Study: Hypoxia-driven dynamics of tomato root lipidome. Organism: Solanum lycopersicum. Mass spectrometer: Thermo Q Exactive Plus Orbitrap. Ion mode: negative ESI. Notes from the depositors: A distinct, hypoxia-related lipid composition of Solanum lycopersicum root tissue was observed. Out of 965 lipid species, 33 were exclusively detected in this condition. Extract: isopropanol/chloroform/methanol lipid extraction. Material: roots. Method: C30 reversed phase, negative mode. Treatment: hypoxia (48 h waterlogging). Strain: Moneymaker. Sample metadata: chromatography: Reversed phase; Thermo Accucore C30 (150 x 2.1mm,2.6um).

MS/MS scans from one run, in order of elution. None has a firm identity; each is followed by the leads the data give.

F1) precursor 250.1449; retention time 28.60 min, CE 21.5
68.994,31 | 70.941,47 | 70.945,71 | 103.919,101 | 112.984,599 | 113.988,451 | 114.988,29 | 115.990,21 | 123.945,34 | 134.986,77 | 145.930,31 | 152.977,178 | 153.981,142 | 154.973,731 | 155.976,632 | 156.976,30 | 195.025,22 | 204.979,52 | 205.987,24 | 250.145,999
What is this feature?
Likely inorganic or metal-containing ion. Confidence 0.80. The spectrum may be mixed.

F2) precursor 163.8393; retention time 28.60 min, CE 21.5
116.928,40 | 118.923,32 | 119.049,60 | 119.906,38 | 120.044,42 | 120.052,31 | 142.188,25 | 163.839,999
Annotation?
Likely inorganic or metal-containing ion. This scan alone may not settle the call. Confidence 0.78.

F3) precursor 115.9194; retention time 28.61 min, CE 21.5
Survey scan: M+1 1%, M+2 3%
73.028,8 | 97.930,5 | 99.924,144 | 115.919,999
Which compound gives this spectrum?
Likely inorganic or metal-containing ion. This scan alone may not settle the call. Confidence 0.78.
